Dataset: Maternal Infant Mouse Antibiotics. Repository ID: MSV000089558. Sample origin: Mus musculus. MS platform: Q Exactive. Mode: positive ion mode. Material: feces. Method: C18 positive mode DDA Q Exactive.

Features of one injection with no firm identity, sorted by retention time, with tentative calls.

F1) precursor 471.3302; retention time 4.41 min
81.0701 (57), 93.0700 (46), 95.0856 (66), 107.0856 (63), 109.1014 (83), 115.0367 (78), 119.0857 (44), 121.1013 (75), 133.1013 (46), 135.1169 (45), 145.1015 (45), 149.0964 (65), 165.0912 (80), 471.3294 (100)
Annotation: Small ions: 149.0964 C10H13O+, 145.1015 C11H13+, 135.1169 C10H15+, 133.1013 C10H13+, 119.0857 C9H11+, 109.1014 C8H13+, 107.0856 C8H11+, 95.0856 C7H11+, 93.0700 C7H9+, 81.0701 C6H9+. Ranked ion formulas (unconfirmed): C24H48NaO7+ (100% of fragment height). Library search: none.

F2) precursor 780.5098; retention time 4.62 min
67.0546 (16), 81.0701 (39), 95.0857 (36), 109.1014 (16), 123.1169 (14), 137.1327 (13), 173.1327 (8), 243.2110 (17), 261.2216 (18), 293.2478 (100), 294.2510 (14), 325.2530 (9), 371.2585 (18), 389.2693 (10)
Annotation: Small ions: 173.1327 C13H17+, 137.1327 C10H17+, 123.1169 C9H15+, 109.1014 C8H13+, 95.0857 C7H11+, 81.0701 C6H9+, 67.0546 C5H7+. No confident formula. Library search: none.

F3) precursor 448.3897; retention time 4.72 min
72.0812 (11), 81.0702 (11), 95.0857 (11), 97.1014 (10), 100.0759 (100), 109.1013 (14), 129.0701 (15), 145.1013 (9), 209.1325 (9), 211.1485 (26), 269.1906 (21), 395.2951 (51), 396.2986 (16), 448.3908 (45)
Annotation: Small ions: 145.1013 C11H13+, 129.0701 C10H9+, 109.1013 C8H13+, 100.0759 C5H10NO+, 97.1014 C7H13+, 95.0857 C7H11+, 81.0702 C6H9+, 72.0812 C4H10N+. No confident formula. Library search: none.

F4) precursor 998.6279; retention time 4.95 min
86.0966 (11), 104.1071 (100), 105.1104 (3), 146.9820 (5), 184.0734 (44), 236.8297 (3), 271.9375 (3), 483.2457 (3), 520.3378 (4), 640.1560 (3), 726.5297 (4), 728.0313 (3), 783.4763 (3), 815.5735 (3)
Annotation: Small ions: 104.1071 C5H14NO+, 86.0966 C5H12N+. No confident formula. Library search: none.

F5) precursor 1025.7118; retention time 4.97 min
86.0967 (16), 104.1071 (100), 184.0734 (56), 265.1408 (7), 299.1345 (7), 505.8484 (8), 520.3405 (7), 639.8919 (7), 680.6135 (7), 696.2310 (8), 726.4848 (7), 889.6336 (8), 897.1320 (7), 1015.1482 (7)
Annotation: Small ions: 104.1071 C5H14NO+, 86.0967 C5H12N+. No confident formula. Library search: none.

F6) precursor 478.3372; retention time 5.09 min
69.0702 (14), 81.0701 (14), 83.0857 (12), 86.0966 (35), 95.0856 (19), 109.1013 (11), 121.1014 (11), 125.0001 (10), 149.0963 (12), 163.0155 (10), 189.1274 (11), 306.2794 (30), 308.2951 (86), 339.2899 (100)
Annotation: Small ions: 149.0963 C10H13O+, 109.1013 C8H13+, 95.0856 C7H11+, 86.0966 C5H12N+, 83.0857 C6H11+, 81.0701 C6H9+, 69.0702 C5H9+. Ranked ion formulas (unconfirmed): C24H48NO8+ (82% of fragment height). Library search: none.

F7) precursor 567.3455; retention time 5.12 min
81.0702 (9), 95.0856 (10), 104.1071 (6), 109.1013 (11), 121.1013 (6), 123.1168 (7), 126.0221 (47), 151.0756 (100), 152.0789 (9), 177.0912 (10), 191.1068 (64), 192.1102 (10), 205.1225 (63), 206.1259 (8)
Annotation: Small ions: 151.0756 C9H11O2+, 123.1168 C9H15+, 109.1013 C8H13+, 104.1071 C5H14NO+, 95.0856 C7H11+, 81.0702 C6H9+. No confident formula. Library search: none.

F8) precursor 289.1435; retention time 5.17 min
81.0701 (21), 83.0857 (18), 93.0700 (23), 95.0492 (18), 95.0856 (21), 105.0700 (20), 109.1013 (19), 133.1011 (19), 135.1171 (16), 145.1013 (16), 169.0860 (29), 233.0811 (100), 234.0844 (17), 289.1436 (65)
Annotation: Ion C17H21O4+, likely [M+H]+ of C17H20O4; structure open.
Peaks:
289.1436: precursor
233.0811: C13H13O4+ (loss of C4H8)
169.0860: C9H13O3+
145.1013: C11H13+
135.1171: C10H15+
133.1011: C10H13+
109.1013: C8H13+
105.0700: C8H9+
95.0856: C7H11+
95.0492: C6H7O+
93.0700: C7H9+
83.0857: C6H11+
81.0701: C6H9+

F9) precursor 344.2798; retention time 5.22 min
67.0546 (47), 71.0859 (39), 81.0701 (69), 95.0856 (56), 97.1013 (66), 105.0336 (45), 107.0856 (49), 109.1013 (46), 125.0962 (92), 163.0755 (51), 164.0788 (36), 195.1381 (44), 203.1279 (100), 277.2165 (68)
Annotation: Ion C19H38NO4+, likely [M+NH4]+ of C19H34O4; structure open. Class: Fatty Acyls.
Peaks:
277.2165: C18H29O2+ (loss of CH9NO2)
203.1279: C10H19O4+
163.0755: C10H11O2+
125.0962: C8H13O+
109.1013: C8H13+
107.0856: C8H11+
105.0336: C7H5O+
97.1013: C7H13+
95.0856: C7H11+
81.0701: C6H9+
71.0859: C5H11+
67.0546: C5H7+

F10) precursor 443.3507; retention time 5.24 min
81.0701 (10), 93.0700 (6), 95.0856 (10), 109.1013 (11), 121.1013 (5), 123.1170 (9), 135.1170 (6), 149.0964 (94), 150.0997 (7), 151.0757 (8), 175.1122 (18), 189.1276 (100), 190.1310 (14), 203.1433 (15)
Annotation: Ion C29H47O3+, likely [M+H]+ of C29H46O3; structure open. Class: Prenol lipids.
Peaks:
203.1433: C14H19O+
189.1276: C13H17O+
175.1122: C12H15O+
151.0757: C9H11O2+
149.0964: C10H13O+
135.1170: C10H15+
123.1170: C9H15+
109.1013: C8H13+
95.0856: C7H11+
93.0700: C7H9+
81.0701: C6H9+
Chance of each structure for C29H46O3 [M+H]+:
CC(=CCCC1(C)CCc2c(C)cc(C)c(C)c2O1)CCC=C(C)CCC(O)C(C)(C)O (in silico) 0.12
CC(C)=CCCC(C)=CCCC(C)=CCCC(C)(O)CCc1c(C)c(O)c(C)c(C)c1O 0.07
something else 0.81

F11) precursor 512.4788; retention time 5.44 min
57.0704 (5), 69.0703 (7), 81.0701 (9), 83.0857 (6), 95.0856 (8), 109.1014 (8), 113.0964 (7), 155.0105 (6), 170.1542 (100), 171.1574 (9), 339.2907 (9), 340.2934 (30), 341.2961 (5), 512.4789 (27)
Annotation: Small ions: 170.1542 C10H20NO+, 113.0964 C7H13O+, 109.1014 C8H13+, 95.0856 C7H11+, 83.0857 C6H11+, 81.0701 C6H9+, 69.0703 C5H9+, 57.0704 C4H9+. Ranked ion formulas (unconfirmed): C30H62N3O3+ (78% of fragment height). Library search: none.

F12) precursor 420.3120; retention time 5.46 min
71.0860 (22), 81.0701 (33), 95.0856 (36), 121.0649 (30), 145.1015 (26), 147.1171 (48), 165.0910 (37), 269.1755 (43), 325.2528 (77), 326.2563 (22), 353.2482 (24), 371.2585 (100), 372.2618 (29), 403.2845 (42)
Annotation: Ion C25H42NO4+, likely [M+NH4]+ of C25H38O4; structure open. Class: Steroids and steroid derivatives.
Peaks:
403.2845: C25H39O4+ (loss of NH3)
371.2585: C24H35O3+ (loss of CH7NO)
353.2482: C24H33O2+ (loss of CH9NO2)
325.2528: C23H33O+ (loss of C2H9NO3)
269.1755: C15H25O4+
165.0910: C10H13O2+
147.1171: C11H15+
145.1015: C11H13+
121.0649: C8H9O+
95.0856: C7H11+
81.0701: C6H9+
71.0860: C5H11+

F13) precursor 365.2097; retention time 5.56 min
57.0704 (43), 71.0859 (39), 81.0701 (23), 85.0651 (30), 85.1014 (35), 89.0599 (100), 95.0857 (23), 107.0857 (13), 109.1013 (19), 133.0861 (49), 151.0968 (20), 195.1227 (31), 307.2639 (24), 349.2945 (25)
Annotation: Small ions: 151.0968 C6H15O4+, 133.0861 C6H13O3+, 109.1013 C8H13+, 107.0857 C8H11+, 95.0857 C7H11+, 89.0599 C4H9O2+, 85.1014 C6H13+, 85.0651 C5H9O+, 81.0701 C6H9+, 71.0859 C5H11+, 57.0704 C4H9+. No confident formula. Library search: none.

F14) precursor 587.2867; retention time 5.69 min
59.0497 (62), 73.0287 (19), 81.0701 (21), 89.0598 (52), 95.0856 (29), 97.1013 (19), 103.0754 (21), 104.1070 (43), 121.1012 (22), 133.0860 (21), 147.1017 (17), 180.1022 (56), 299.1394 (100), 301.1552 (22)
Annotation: Ion C33H39N4O6+, likely [M+H]+ of C33H38N4O6; structure open. Class: Tetrapyrroles and derivatives. This scan alone may not settle the call.
Peaks:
301.1552: C17H21N2O3+
299.1394: C17H19N2O3+
180.1022: C10H14NO2+
147.1017: C7H15O3+
104.1070: C5H14NO+
103.0754: C5H11O2+
97.1013: C7H13+
95.0856: C7H11+
81.0701: C6H9+
73.0287: C3H5O2+
59.0497: C3H7O+

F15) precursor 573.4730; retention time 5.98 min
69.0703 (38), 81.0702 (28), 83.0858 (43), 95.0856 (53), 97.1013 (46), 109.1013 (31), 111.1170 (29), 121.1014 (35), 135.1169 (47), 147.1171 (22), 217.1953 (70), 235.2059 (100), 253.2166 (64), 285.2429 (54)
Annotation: Tentative composition C33H65O7+.
Peaks:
285.2429: C17H33O3+
253.2166: C16H29O2+
235.2059: C16H27O+
217.1953: C16H25+
147.1171: C11H15+
135.1169: C10H15+
111.1170: C8H15+
109.1013: C8H13+
97.1013: C7H13+
95.0856: C7H11+
83.0858: C6H11+
81.0702: C6H9+
69.0703: C5H9+

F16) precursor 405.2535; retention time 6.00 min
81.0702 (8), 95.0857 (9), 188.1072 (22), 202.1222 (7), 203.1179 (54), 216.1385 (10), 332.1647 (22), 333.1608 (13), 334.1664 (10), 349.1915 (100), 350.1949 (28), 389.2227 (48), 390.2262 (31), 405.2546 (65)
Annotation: Tentative composition C26H33N2O2+.
Peaks:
405.2546: precursor
389.2227: C25H29N2O2+ (loss of CH4)
349.1915: C22H25N2O2+ (loss of C4H8)
333.1608: C21H21N2O2+ (loss of C5H12)
332.1647: C22H22NO2+ (loss of C4H11N)
216.1385: C14H18NO+
203.1179: C12H15N2O+
202.1222: C13H16NO+
188.1072: C12H14NO+
95.0857: C7H11+
81.0702: C6H9+

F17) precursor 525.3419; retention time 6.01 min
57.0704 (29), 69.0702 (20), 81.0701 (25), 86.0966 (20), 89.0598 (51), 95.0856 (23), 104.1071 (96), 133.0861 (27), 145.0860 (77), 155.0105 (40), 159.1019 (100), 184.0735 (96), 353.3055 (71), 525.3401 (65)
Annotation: Small ions: 159.1019 C8H15O3+, 145.0860 C7H13O3+, 133.0861 C6H13O3+, 104.1071 C5H14NO+, 95.0856 C7H11+, 89.0598 C4H9O2+, 86.0966 C5H12N+, 81.0701 C6H9+, 69.0702 C5H9+, 57.0704 C4H9+. No confident formula. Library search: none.

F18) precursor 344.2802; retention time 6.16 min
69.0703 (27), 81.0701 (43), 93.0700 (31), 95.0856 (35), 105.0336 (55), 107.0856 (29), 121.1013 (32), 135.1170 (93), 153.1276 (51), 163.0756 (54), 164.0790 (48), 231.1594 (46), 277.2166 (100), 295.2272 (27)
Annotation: Ion C19H38NO4+, likely [M+NH4]+ of C19H34O4; structure open.
Peaks:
295.2272: C18H31O3+ (loss of CH7NO)
277.2166: C18H29O2+ (loss of CH9NO2)
231.1594: C12H23O4+
163.0756: C10H11O2+
153.1276: C10H17O+
135.1170: C10H15+
107.0856: C8H11+
105.0336: C7H5O+
95.0856: C7H11+
93.0700: C7H9+
81.0701: C6H9+
69.0703: C5H9+

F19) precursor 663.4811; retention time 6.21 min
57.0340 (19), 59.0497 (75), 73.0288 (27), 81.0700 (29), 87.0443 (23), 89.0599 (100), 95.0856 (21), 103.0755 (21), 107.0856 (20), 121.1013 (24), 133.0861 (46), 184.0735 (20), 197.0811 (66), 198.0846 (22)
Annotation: Ion C37H68NaO8+, likely [M+Na]+ of C37H68O8; structure open. This ion alone may not settle the call.
Peaks:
197.0811: C10H13O4+
184.0735: C9H12O4+•
107.0856: C8H11+
103.0755: C5H11O2+
95.0856: C7H11+
87.0443: C4H7O2+
81.0700: C6H9+
73.0288: C3H5O2+
59.0497: C3H7O+
57.0340: C3H5O+

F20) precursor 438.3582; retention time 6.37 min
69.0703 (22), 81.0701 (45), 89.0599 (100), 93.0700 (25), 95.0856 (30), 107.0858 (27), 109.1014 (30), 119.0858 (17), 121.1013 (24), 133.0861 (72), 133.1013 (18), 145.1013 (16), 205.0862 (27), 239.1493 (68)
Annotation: Ion C26H48NO4+, likely [M+NH4]+ of C26H44O4; structure open.
Peaks:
205.0862: C12H13O3+
145.1013: C11H13+
133.1013: C10H13+
119.0858: C9H11+
109.1014: C8H13+
107.0858: C8H11+
95.0856: C7H11+
93.0700: C7H9+
81.0701: C6H9+
69.0703: C5H9+

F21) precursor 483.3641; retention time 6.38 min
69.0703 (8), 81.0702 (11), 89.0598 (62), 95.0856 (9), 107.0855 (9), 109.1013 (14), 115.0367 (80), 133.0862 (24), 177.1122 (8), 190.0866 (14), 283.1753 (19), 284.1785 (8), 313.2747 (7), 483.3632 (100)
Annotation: Small ions: 133.0862 C6H13O3+, 109.1013 C8H13+, 107.0855 C8H11+, 95.0856 C7H11+, 89.0598 C4H9O2+, 81.0702 C6H9+, 69.0703 C5H9+. No confident formula. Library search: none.

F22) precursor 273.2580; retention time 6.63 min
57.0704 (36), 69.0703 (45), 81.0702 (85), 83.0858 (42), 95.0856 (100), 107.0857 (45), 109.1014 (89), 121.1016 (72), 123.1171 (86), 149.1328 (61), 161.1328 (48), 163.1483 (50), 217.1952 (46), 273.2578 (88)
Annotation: Losses from the precursor: C4H8 to 217.1952. Small ions: 163.1483 C12H19+, 161.1328 C12H17+, 149.1328 C11H17+, 123.1171 C9H15+, 109.1014 C8H13+, 107.0857 C8H11+, 95.0856 C7H11+, 83.0858 C6H11+, 81.0702 C6H9+, 69.0703 C5H9+, 57.0704 C4H9+. No confident formula. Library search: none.

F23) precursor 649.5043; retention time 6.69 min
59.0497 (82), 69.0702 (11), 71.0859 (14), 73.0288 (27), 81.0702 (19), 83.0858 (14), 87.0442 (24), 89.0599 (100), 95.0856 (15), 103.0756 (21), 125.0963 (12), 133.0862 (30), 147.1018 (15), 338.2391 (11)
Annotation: Small ions: 147.1018 C7H15O3+, 133.0862 C6H13O3+, 125.0963 C8H13O+, 103.0756 C5H11O2+, 95.0856 C7H11+, 89.0599 C4H9O2+, 87.0442 C4H7O2+, 83.0858 C6H11+, 81.0702 C6H9+, 73.0288 C3H5O2+, 71.0859 C5H11+, 69.0702 C5H9+, 59.0497 C3H7O+. No confident formula. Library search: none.

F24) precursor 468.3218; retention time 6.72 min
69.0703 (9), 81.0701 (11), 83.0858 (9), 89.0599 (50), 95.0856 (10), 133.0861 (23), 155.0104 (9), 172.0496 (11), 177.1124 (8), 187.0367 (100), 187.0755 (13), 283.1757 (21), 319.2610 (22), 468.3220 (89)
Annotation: Small ions: 133.0861 C6H13O3+, 95.0856 C7H11+, 89.0599 C4H9O2+, 83.0858 C6H11+, 81.0701 C6H9+, 69.0703 C5H9+. No confident formula. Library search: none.

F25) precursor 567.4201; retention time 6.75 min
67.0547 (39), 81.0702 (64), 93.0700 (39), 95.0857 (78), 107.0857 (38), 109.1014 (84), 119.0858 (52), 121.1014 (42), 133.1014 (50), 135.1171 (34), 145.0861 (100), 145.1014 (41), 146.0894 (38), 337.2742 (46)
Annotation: Tentative composition C40H55O2+.
Peaks:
145.1014: C11H13+
135.1171: C10H15+
133.1014: C10H13+
119.0858: C9H11+
109.1014: C8H13+
107.0857: C8H11+
95.0857: C7H11+
93.0700: C7H9+
81.0702: C6H9+
67.0547: C5H7+

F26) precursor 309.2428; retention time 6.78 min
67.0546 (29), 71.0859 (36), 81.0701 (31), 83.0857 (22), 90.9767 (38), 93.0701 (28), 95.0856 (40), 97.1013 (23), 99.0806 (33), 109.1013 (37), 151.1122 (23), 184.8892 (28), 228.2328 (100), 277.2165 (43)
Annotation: Ion formula C19H33O3+; adduct and structure open.
Peaks:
277.2165: C18H29O2+ (loss of CH4O)
151.1122: C10H15O+
109.1013: C8H13+
99.0806: C6H11O+
97.1013: C7H13+
95.0856: C7H11+
93.0701: C7H9+
83.0857: C6H11+
81.0701: C6H9+
71.0859: C5H11+
67.0546: C5H7+

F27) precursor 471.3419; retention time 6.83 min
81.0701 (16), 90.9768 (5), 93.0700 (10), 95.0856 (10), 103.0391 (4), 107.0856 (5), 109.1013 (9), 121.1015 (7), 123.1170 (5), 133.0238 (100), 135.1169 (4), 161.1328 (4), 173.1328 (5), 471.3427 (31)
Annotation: Small ions: 123.1170 C9H15+, 109.1013 C8H13+, 107.0856 C8H11+, 95.0856 C7H11+, 93.0700 C7H9+, 81.0701 C6H9+. No confident formula. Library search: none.

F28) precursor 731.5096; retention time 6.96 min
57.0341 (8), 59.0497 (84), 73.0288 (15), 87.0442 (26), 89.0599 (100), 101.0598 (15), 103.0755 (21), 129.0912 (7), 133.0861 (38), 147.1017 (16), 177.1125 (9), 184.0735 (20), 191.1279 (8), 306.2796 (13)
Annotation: Ranked ion formulas (unconfirmed): C43H71O9+ (96% of fragment height). If right, neutral C43H70O9, [M+H]+. Assuming C43H71O9+: fragments: 191.1279 C9H19O4+, 147.1017 C7H15O3+, 129.0912 C7H13O2+, 103.0755 C5H11O2+, 101.0598 C5H9O2+, 87.0442 C4H7O2+, 73.0288 C3H5O2+, 59.0497 C3H7O+, 57.0341 C3H5O+. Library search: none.

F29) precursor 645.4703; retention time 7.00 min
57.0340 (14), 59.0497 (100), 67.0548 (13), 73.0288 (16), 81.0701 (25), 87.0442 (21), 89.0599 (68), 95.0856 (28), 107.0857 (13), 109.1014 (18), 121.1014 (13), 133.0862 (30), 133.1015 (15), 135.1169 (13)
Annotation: Tentative composition C34H65N2O9+. This ion alone may not settle the call.
Peaks:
135.1169: C10H15+
133.1015: C10H13+
109.1014: C8H13+
107.0857: C8H11+
95.0856: C7H11+
87.0442: C4H7O2+
81.0701: C6H9+
73.0288: C3H5O2+
67.0548: C5H7+
59.0497: C3H7O+
57.0340: C3H5O+
